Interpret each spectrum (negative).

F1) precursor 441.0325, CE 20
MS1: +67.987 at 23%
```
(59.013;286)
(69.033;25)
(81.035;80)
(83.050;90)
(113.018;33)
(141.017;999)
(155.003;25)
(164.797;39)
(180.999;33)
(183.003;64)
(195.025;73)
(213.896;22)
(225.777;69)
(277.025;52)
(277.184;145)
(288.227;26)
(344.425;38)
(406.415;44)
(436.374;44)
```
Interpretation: Reads as magnesium adduct ion (MgC16H16NO10Cl-). Confidence 0.52. It comes off at 15.0 min.

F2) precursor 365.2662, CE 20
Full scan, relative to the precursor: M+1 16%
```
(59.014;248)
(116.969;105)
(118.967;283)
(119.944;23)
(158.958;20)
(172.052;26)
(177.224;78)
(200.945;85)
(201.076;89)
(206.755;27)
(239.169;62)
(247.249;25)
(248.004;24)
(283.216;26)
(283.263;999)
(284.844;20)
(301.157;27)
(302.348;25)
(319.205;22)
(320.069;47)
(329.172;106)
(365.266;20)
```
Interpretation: Fragments with one fitting formula: 59.014 C2H3O2-. No confident formula. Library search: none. It comes off at 15.0 min.

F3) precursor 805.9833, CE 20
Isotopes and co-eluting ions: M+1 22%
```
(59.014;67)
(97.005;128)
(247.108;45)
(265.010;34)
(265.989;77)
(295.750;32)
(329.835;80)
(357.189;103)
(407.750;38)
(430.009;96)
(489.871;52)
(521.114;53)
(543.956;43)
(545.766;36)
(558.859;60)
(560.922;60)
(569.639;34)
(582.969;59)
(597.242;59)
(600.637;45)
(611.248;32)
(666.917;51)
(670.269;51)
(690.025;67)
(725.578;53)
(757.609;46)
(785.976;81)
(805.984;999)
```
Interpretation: Precursor loses HF to 785.976. Fragments with one fitting formula: 59.014 C2H3O2-. No confident formula. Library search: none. It comes off at 15.0 min.

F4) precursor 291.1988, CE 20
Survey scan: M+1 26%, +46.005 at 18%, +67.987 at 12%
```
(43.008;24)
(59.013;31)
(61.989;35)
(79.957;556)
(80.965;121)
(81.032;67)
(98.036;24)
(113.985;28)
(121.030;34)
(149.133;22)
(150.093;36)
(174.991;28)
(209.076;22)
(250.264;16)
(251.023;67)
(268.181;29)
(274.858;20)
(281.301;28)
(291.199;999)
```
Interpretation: Fragments with one fitting formula: 59.013 C2H3O2-. Tentative formulas, best first: C15H31O3S- 0.09. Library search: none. It comes off at 15.0 min.

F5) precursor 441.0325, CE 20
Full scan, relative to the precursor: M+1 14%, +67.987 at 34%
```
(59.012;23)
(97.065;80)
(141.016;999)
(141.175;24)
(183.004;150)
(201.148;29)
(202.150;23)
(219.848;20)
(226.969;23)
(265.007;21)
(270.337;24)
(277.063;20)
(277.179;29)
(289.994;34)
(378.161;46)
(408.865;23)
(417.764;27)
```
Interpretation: Reads as magnesium adduct ion (MgC16H16NO10Cl-). Confidence 0.52. It comes off at 15.0 min.

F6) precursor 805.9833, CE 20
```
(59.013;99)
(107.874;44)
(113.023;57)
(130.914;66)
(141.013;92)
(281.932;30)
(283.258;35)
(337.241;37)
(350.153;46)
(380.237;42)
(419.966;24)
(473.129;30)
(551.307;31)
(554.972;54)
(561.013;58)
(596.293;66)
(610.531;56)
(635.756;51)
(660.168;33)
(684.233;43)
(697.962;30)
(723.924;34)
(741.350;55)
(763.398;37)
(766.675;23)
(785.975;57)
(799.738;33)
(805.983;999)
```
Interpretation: Precursor loses HF to 785.975. Fragments with one fitting formula: 59.013 C2H3O2-. No confident formula. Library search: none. It comes off at 15.0 min.

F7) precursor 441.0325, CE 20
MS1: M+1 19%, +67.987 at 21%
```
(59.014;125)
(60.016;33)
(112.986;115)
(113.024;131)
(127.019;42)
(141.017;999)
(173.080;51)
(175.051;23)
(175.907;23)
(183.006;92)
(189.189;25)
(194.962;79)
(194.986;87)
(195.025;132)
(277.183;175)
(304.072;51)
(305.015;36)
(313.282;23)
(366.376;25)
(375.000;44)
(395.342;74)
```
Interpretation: Reads as magnesium adduct ion (MgC16H16NO10Cl-). Confidence 0.52. It comes off at 15.1 min.

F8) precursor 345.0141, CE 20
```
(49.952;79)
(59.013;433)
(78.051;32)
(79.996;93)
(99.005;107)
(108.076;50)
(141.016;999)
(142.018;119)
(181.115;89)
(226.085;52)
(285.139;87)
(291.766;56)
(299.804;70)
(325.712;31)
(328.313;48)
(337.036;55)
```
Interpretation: Reads as salt cluster ion (C8H13O9Na4-). Confidence 0.91. It comes off at 15.1 min.

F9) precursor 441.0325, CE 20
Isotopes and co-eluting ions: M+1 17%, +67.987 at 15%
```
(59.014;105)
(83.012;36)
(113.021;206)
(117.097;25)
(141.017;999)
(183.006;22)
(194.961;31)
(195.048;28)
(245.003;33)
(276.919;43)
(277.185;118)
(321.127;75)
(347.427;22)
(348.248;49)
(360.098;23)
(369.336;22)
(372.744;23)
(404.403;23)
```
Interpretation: Reads as magnesium adduct ion (MgC16H16NO10Cl-). Confidence 0.52. It comes off at 15.2 min.

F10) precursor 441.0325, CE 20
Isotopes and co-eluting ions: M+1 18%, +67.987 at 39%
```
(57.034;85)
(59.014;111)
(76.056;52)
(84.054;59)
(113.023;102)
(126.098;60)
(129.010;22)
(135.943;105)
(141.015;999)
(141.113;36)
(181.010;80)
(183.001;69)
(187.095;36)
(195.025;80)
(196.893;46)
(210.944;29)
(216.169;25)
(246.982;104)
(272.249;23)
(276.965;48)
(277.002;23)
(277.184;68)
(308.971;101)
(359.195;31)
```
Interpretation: Reads as magnesium adduct ion (MgC16H16NO10Cl-). Confidence 0.52. It comes off at 15.2 min.

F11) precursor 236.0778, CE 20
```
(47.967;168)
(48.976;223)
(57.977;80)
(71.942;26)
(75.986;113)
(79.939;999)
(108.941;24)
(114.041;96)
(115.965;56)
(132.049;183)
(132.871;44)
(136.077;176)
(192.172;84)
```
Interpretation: Tentative formulas, best first: C9H18NO2S2- 0.47. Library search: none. It comes off at 15.3 min.

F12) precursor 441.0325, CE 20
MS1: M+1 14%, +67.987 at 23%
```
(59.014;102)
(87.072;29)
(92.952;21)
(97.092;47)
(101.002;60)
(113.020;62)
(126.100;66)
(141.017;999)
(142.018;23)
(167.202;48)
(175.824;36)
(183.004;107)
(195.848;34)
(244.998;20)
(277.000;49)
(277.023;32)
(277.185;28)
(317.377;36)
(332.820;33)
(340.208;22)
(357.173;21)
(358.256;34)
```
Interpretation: Reads as magnesium adduct ion (MgC16H16NO10Cl-). Confidence 0.52. It comes off at 15.3 min.

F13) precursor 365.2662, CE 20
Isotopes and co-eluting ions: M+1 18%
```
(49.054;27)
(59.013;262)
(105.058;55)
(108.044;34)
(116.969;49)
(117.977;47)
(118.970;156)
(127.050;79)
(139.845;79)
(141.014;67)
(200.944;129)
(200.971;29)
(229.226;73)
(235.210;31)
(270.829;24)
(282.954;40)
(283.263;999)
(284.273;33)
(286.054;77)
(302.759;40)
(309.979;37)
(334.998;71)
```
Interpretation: Fragments with one fitting formula: 127.050 C5H7N2O2-, 59.013 C2H3O2-. Tentative formulas, best first: C18H33N6O2- 0.15. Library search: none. It comes off at 15.3 min.

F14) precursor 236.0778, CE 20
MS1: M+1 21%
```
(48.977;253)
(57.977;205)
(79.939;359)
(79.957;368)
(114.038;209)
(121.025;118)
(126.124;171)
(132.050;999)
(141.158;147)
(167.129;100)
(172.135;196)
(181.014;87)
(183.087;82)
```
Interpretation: No confident formula. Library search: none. It comes off at 15.4 min.

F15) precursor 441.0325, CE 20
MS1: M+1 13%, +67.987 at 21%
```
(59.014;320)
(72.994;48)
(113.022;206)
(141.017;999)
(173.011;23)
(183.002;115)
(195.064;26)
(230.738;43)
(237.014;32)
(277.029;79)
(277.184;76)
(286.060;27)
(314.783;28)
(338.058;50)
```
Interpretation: Reads as magnesium adduct ion (MgC16H16NO10Cl-). Confidence 0.52. It comes off at 15.4 min.

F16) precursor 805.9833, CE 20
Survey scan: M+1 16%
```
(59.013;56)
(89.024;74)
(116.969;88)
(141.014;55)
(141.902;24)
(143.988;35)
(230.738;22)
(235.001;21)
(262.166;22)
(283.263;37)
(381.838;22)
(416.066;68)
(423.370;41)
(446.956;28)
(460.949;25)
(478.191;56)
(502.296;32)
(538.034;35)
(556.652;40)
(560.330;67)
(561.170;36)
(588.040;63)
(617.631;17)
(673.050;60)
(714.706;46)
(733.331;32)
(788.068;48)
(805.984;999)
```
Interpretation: Fragments with one fitting formula: 89.024 C3H5O3-, 59.013 C2H3O2-. Commonly read as 89.024 (lactate), though other structures fit. No confident formula. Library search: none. It comes off at 15.4 min.

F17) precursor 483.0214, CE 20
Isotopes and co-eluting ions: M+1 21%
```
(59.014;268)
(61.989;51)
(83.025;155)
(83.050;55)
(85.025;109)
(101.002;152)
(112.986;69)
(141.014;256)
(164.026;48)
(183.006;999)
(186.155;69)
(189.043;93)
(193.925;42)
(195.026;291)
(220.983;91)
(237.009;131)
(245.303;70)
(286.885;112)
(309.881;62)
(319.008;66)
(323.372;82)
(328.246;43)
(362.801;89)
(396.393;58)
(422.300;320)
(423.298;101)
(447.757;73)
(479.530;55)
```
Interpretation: Fragments with one fitting formula: 83.050 C5H7O-, 83.025 C3H3N2O-, 59.014 C2H3O2-. No confident formula. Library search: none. It comes off at 15.4 min.

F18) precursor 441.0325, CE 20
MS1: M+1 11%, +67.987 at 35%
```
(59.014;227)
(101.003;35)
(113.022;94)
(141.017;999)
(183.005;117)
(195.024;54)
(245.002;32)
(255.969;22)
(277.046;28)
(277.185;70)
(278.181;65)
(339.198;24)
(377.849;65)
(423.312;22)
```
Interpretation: Reads as magnesium adduct ion (MgC16H16NO10Cl-). Confidence 0.52. It comes off at 15.5 min.

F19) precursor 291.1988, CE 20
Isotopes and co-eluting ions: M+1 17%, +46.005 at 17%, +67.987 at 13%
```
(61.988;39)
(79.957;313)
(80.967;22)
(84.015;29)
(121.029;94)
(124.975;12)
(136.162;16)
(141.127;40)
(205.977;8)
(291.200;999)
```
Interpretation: Tentative formulas, best first: C15H31O3S- 0.24. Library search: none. It comes off at 15.6 min.

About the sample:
Organism listed for the study: Mesocricetus auratus
Acquired on: Agilent 6545 QTOF
Preparation in this study: Right brain hemisphere snap-frozen, lipids extracted at CEMBIO; reversed-phase UHPLC (Poroshell 120 EC-C18) with Agilent 6545 QTOF-MS, positive and negative ESI, iterative MS/MS.
Study design: Untargeted lipidomics of Syrian hamster brain across hibernation stages: torpor, arousal and euthermic control. The study uses iterative MS/MS to annotate brain lipids and re-identify a methylated lysophosphatidic acid that increases in torpor.
Sample: material: Brain; chromatography: Reversed phase; Agilent InfinityLab Poroshell 120 EC-C18 (100 x 3mm,2.7um)
Title: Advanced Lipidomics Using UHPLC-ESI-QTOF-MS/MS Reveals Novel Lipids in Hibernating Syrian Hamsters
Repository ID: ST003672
